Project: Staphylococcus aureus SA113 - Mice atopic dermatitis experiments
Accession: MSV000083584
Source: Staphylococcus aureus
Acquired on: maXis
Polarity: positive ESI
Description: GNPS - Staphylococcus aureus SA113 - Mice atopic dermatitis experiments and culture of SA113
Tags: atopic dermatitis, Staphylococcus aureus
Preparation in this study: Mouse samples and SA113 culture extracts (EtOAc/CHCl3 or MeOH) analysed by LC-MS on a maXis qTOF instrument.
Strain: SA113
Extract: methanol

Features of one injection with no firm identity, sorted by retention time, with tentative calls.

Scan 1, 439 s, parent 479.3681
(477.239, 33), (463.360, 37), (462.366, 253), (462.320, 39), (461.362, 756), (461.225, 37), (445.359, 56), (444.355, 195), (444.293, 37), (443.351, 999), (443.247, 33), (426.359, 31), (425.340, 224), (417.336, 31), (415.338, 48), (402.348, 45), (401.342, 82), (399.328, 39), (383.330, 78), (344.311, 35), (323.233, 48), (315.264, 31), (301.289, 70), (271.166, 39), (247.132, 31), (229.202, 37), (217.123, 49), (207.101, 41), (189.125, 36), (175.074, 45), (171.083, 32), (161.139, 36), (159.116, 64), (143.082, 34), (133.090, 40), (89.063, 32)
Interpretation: Likely formula C29H50O5 ([M+H]+, ion C29H51O5+). Class: Steroids and steroid derivatives. Confidence 0.89.
Peak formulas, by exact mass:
  159.116 = C12H15+
  175.074 = C11H11O2+
  207.101 = C12H15O3+
  217.123 = C14H17O2+
  301.289 = C22H37+
  383.330 = C27H43O+
  401.342 = C27H45O2+
  425.340 = C29H45O2+
  443.351 = C29H47O3+
  461.362 = C29H49O4+

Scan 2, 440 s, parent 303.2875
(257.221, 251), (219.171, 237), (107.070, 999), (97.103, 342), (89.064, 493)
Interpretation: Tentative composition C18H39O3+. Confidence 0.62.
Possible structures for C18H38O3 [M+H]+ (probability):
  2-(2-tetradecoxyethoxy)ethanol, CCCCCCCCCCCCCCOCCOCCO (0.28)
  2-(2-tetradecan-7-yloxyethoxy)ethanol, CCCCCCCC(CCCCCC)OCCOCCO (0.04)
  2-(2-tetradecan-4-yloxyethoxy)ethanol, CCCCCCCCCCC(CCC)OCCOCCO (0.04)
  something else (0.64)
Peak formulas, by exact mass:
  97.103 = C7H13+
  107.070 = C4H11O3+

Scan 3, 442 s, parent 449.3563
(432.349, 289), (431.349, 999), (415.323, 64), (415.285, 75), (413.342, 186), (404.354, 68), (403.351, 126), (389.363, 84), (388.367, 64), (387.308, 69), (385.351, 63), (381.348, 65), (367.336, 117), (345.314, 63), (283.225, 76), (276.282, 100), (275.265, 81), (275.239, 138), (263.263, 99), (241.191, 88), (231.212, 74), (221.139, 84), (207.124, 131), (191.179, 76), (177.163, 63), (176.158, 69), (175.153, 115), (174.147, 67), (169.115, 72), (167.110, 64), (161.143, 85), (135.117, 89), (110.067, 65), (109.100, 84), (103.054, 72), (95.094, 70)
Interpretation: Tentative composition C28H49O4+. This scan alone may not settle the call. Confidence 0.78.
Possible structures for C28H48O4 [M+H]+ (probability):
  Typhasterol, CC(C)C(C)C(O)C(O)C(C)C1CCC2C3CC(=O)C4CC(O)CCC4(C)C3CCC12C (0.18)
  CC(C)CCCC(C)C1CCC2C(CC(=O)O)C(C3(C)CCC(O)CC3=O)CCC2(C)C1 (0.08)
  something else (0.74)
Peak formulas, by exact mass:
  103.054 = C8H7+
  109.100 = C8H13+
  135.117 = C10H15+
  177.163 = C13H21+
  191.179 = C14H23+
  231.212 = C17H27+
  275.239 = C19H31O+
  283.225 = C17H31O3+
  345.314 = C24H41O+
  367.336 = C27H43+
  385.351 = C27H45O+
  413.342 = C28H45O2+
  415.323 = C27H43O3+
  431.349 = C28H47O3+

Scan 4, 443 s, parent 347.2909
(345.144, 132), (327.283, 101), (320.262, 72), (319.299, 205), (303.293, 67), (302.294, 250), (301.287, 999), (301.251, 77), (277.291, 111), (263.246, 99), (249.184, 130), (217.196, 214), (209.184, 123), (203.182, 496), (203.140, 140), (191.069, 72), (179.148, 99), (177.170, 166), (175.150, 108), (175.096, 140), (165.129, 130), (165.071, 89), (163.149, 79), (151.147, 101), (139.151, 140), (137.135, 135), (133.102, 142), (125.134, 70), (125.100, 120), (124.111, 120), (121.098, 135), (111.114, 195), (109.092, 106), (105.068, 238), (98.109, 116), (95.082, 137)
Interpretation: Tentative composition C23H39O2+. Confidence 0.59.
Peak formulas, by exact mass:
  125.134 = C9H17+
  133.102 = C10H13+
  163.149 = C12H19+
  165.129 = C11H17O+
  175.150 = C13H19+
  203.182 = C15H23+
  217.196 = C16H25+
  249.184 = C16H25O2+
  277.291 = C20H37+
  301.251 = C21H33O+
  301.287 = C22H37+
  319.299 = C22H39O+

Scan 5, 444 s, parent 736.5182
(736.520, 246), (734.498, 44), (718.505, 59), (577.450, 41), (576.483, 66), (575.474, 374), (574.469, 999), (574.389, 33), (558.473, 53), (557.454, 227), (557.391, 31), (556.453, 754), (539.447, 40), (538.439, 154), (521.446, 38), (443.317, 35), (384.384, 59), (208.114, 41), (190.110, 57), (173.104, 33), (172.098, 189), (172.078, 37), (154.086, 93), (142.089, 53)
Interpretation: Precursor loses C6H10O5 to 574.469. Candidate ion formulas, none certain: C44H70N3O6+, score 0.29.

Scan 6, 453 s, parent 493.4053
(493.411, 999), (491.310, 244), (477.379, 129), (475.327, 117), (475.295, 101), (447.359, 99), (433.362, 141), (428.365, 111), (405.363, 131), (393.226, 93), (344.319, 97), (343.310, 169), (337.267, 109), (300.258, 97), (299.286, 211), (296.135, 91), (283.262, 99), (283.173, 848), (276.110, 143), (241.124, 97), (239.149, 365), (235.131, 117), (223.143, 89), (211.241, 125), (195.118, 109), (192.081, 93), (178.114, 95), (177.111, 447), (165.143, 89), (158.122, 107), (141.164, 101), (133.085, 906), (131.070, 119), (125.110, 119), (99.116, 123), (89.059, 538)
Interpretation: By mass alone: 141.164 C10H21+, 99.116 C7H15+, 89.059 C4H9O2+. Commonly read as 89.059 (polyethylene glycol unit), though other structures fit. Candidate ion formulas, none certain: C27H57O7+, score 0.47.

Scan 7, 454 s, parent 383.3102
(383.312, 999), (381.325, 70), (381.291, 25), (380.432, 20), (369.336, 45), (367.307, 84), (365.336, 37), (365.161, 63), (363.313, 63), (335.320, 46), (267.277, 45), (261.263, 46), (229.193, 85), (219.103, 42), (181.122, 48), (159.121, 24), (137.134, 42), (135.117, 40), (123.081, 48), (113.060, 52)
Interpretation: Tentative composition C21H44NaO4+. Another ion of the same compound would help confirm this.

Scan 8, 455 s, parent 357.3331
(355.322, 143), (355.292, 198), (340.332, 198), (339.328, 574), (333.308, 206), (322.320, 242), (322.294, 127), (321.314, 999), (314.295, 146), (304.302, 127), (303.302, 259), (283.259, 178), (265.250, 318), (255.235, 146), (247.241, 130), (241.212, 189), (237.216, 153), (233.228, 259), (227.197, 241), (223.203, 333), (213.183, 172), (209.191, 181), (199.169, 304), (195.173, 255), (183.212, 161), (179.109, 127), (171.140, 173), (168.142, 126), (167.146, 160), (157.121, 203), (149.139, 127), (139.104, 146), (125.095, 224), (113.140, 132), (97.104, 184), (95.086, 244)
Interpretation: Tentative composition C22H45O3+.

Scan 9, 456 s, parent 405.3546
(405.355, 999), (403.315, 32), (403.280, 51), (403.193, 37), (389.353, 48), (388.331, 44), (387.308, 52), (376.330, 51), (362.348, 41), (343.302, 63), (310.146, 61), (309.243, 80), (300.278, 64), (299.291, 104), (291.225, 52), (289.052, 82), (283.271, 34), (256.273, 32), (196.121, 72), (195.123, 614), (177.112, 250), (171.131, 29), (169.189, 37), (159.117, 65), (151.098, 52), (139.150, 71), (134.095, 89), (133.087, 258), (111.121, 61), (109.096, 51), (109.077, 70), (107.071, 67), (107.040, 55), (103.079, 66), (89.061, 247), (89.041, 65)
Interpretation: Likely formula C23H48O5 ([M+H]+, ion C23H49O5+). Confidence 0.87.
Possible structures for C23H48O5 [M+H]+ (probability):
  2-[2-[2-(2-pentadecoxyethoxy)ethoxy]ethoxy]ethanol, CCCCCCCCCCCCCCCOCCOCCOCCOCCO (0.30)
  1-[2-[2-[2-(2-heptoxyethoxy)ethoxy]ethoxy]ethoxy]octane, CCCCCCCCOCCOCCOCCOCCOCCCCCCC (0.06)
  1-[2-[2-[2-(2-pentoxyethoxy)ethoxy]ethoxy]ethoxy]decane, CCCCCCCCCCOCCOCCOCCOCCOCCCCC (0.05)
  2-[2-[2-(2-pentadecan-8-yloxyethoxy)ethoxy]ethoxy]ethanol, CCCCCCCC(CCCCCCC)OCCOCCOCCOCCO (0.05)
  2-[2-[2-(4-tridecoxybutoxy)ethoxy]ethoxy]ethanol, CCCCCCCCCCCCCOCCCCOCCOCCOCCO (0.04)
  something else (0.50)
Peak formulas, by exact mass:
  107.071 = C4H11O3+
  139.150 = C10H19+
  151.098 = C6H15O4+
  159.117 = C12H15+
  195.123 = C8H19O5+
  405.355 = C23H49O5+ precursor

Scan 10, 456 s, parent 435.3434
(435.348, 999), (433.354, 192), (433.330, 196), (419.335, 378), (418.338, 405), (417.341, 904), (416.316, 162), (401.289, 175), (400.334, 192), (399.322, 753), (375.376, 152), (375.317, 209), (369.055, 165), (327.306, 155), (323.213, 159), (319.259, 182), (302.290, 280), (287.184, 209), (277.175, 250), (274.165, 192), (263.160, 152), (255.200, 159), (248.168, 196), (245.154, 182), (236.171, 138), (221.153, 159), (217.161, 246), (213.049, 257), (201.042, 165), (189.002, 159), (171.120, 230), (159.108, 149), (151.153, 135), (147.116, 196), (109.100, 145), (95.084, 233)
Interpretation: Tentative composition C27H47O4+. Some main peaks are unassigned, so the spectrum may be mixed.

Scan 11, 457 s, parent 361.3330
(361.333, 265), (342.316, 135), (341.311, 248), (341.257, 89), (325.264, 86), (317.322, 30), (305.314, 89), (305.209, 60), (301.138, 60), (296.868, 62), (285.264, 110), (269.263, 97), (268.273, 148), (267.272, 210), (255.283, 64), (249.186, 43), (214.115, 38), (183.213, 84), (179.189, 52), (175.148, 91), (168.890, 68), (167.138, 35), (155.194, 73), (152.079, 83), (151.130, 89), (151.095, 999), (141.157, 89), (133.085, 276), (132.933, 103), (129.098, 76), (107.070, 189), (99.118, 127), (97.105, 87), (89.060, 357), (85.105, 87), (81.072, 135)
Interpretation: By mass alone: 107.070 C4H11O3+, 99.118 C7H15+, 89.060 C4H9O2+, 81.072 C6H9+. Commonly read as 89.060 (polyethylene glycol unit), though other structures fit.

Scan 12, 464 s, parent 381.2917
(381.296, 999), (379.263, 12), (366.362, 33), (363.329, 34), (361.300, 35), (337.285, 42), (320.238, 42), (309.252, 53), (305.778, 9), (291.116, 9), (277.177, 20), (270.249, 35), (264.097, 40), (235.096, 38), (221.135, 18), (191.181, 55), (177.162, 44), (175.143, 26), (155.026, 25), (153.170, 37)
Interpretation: Tentative composition C21H42NaO4+. Another ion of the same compound would help confirm this.

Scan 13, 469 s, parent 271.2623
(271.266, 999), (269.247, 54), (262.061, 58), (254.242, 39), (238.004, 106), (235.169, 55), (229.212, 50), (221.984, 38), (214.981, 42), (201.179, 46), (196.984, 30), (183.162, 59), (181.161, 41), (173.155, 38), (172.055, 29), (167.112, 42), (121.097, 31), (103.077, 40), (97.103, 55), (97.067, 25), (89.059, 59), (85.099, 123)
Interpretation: By mass alone: 103.077 C5H11O2+, 89.059 C4H9O2+. Commonly read as 89.059 (polyethylene glycol unit), though other structures fit.

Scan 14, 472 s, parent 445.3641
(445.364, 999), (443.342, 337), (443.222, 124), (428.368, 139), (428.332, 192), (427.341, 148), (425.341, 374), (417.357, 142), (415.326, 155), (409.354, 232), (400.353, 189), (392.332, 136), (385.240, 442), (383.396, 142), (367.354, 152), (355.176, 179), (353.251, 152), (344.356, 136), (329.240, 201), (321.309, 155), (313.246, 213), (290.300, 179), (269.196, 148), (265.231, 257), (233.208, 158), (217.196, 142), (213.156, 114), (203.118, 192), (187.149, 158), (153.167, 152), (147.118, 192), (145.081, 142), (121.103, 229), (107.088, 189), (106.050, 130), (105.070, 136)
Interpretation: Tentative composition C29H49O3+. Another ion of the same compound would help confirm this. Some main peaks are unassigned, so the spectrum may be mixed.

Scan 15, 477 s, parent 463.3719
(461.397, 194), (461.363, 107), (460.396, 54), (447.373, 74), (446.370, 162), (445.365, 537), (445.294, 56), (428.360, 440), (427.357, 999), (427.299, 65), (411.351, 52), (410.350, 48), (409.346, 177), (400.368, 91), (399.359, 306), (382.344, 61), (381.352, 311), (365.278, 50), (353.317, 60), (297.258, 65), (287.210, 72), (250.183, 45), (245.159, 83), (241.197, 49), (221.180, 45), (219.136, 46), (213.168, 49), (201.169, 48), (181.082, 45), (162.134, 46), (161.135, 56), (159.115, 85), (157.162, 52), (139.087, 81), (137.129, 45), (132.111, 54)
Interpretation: Likely formula C29H50O4 ([M+H]+, ion C29H51O4+). Confidence 0.86.
Peak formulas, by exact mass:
  241.197 = C18H25+
  381.352 = C28H45+
  399.359 = C28H47O+
  409.346 = C29H45O+
  427.357 = C29H47O2+
  445.365 = C29H49O3+
